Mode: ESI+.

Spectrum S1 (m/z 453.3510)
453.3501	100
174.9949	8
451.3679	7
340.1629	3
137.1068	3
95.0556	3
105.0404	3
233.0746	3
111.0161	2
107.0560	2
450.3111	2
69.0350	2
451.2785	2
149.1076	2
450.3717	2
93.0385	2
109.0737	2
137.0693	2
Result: By mass alone: 149.1076 C9H13N2+, 137.1068 C8H13N2+. Elutes at 395 s.

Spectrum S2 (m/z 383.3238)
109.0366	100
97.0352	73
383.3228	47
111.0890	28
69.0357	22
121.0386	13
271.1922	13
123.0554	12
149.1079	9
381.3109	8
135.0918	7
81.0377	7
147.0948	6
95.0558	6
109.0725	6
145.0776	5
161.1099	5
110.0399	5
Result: By mass alone: 149.1079 C9H13N2+, 135.0918 C8H11N2+, 123.0554 C6H7N2O+. Elutes at 396 s.

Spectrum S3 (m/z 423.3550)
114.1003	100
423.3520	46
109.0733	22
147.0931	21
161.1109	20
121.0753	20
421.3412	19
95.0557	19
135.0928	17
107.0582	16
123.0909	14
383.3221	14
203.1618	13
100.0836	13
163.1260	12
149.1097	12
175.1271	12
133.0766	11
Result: By mass alone: 133.0766 C8H9N2+. Elutes at 405 s.

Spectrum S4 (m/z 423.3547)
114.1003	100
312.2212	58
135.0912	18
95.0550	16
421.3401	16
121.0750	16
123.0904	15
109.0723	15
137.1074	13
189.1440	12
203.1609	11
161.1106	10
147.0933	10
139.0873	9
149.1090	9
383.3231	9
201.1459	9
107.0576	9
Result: By mass alone: 137.1074 C8H13N2+, 135.0912 C8H11N2+. Elutes at 406 s.

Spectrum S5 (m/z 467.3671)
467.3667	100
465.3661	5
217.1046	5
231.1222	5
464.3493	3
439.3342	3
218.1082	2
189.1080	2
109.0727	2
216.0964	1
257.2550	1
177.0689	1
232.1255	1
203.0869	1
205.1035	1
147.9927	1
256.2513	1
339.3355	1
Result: Losses from the precursor: C2H4 to 439.3342. Elutes at 407 s.

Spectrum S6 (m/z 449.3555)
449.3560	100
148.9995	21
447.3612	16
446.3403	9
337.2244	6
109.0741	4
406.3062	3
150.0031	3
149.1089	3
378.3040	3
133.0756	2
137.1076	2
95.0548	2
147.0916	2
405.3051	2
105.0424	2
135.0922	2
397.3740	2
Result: By mass alone: 147.0916 C9H11N2+, 137.1076 C8H13N2+, 135.0922 C8H11N2+, 133.0756 C8H9N2+. Elutes at 408 s.

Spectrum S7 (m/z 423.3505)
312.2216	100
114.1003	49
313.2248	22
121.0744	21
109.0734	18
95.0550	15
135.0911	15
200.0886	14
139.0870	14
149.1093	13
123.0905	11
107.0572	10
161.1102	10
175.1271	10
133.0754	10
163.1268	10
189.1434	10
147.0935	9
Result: By mass alone: 139.0870 C7H11N2O+, 135.0911 C8H11N2+, 133.0754 C8H9N2+. Elutes at 410 s.

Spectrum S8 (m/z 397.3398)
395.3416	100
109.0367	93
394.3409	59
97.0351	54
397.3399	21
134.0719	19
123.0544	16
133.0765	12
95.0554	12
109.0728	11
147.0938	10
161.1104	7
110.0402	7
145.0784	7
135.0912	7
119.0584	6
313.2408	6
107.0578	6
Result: By mass alone: 135.0912 C8H11N2+, 133.0765 C8H9N2+. Elutes at 410 s.

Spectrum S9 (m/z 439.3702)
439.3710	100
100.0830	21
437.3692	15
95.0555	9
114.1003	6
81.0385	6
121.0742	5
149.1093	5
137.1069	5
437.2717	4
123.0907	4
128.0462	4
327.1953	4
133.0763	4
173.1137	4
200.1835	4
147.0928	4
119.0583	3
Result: By mass alone: 137.1069 C8H13N2+, 133.0763 C8H9N2+. Elutes at 411 s.

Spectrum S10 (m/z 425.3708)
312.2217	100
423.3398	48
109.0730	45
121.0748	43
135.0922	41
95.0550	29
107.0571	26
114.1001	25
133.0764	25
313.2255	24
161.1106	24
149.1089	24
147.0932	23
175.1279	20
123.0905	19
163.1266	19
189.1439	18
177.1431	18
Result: By mass alone: 135.0922 C8H11N2+, 133.0764 C8H9N2+. Elutes at 414 s.

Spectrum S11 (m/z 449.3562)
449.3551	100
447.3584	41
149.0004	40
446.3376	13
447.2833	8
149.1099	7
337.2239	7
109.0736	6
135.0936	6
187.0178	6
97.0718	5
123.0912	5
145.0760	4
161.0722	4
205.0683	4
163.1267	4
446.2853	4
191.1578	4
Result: By mass alone: 145.0760 C9H9N2+, 123.0912 C7H11N2+. Elutes at 414 s.

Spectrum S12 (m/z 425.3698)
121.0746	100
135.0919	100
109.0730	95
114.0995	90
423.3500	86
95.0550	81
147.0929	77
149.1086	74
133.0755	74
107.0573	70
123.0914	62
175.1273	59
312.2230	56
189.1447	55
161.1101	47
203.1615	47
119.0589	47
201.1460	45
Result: By mass alone: 135.0919 C8H11N2+, 133.0755 C8H9N2+, 123.0914 C7H11N2+. Elutes at 416 s.

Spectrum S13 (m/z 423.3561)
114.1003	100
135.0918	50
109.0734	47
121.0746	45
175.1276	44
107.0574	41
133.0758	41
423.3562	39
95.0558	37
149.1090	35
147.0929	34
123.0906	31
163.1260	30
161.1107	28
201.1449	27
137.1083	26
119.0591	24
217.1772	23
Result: By mass alone: 135.0918 C8H11N2+, 133.0758 C8H9N2+. Elutes at 417 s.

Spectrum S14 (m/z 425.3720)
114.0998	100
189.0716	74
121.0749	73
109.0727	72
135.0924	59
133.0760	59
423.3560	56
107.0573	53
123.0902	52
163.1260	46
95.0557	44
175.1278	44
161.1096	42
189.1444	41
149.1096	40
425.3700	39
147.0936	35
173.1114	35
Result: By mass alone: 133.0760 C8H9N2+. Elutes at 419 s.

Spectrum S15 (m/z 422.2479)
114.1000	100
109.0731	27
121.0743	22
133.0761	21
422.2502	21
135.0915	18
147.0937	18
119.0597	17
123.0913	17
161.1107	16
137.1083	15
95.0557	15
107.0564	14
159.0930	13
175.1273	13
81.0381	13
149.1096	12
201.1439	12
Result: By mass alone: 135.0915 C8H11N2+, 133.0761 C8H9N2+, 123.0913 C7H11N2+. Elutes at 419 s.

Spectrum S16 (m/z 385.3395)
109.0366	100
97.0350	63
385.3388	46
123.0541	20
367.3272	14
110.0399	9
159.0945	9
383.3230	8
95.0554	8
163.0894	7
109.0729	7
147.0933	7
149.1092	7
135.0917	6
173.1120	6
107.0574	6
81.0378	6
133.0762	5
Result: Losses from the precursor: H2O to 367.3272. By mass alone: 135.0917 C8H11N2+, 133.0762 C8H9N2+. Elutes at 420 s.

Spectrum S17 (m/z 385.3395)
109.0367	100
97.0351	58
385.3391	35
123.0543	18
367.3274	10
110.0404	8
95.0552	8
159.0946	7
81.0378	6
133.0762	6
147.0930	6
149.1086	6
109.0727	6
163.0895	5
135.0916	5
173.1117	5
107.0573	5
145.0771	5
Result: Losses from the precursor: H2O to 367.3274. By mass alone: 135.0916 C8H11N2+, 133.0762 C8H9N2+. Elutes at 422 s.

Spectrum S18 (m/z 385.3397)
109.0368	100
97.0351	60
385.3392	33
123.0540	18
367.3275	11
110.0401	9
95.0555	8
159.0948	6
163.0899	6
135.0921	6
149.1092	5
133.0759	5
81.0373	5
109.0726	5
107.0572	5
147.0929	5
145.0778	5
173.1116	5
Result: Losses from the precursor: H2O to 367.3275. By mass alone: 135.0921 C8H11N2+, 133.0759 C8H9N2+. Elutes at 425 s.

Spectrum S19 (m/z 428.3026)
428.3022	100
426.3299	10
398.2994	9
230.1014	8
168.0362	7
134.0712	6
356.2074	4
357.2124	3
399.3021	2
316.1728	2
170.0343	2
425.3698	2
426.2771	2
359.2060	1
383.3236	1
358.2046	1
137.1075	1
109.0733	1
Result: By mass alone: 137.1075 C8H13N2+, 134.0712 C7H8N3+. Elutes at 430 s.

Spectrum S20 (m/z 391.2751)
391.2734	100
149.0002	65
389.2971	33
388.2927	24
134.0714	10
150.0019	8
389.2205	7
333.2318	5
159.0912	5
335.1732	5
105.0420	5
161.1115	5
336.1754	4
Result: By mass alone: 159.0912 C10H11N2+, 134.0714 C7H8N3+. Elutes at 447 s.

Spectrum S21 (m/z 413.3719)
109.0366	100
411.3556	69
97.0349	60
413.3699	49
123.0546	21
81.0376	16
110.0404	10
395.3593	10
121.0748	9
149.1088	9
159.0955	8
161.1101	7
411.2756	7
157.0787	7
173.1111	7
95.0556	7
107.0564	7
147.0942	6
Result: Not annotated. Elutes at 453 s.

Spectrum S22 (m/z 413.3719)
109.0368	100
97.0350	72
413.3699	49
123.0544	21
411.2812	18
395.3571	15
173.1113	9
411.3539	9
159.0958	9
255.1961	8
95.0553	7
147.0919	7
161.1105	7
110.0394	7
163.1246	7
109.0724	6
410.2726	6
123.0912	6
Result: By mass alone: 147.0919 C9H11N2+, 123.0912 C7H11N2+. Elutes at 458 s.

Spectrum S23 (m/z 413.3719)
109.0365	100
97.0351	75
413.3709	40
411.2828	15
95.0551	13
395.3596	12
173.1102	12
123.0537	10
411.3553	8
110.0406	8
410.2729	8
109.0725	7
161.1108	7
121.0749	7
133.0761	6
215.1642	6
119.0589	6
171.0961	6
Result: Losses from the precursor: H2O to 395.3596. By mass alone: 133.0761 C8H9N2+. Elutes at 459 s.

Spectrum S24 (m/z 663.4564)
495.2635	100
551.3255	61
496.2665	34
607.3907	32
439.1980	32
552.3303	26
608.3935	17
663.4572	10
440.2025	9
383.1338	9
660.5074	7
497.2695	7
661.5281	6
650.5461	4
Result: Ion formula C42H64O4P+; adduct and structure open. This scan alone may not settle the call. Elutes at 473 s.

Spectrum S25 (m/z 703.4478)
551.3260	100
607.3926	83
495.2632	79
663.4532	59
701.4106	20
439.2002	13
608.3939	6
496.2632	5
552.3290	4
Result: Ion formula probably C42H65NaO5P+. Elutes at 483 s.
Annotated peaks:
  439.2002: C24H33NaO4P+
  495.2632: C28H41NaO4P+
  551.3260: C32H49NaO4P+
  607.3926: C38H56O4P+ (C4H9NaO lost)

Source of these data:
Organism: Lyngbya sp.
Mass spectrometer: impact HD
This injection: extract: dichloromethane-methanol (2:1); shrimp association: shrimp; latitude and longitude as deposited: 10.26 S, 150.77 E; setting: Papua New Guinea; material: cyanobacterial biomass
Data set: Moorena bouillonii extracts
Accession: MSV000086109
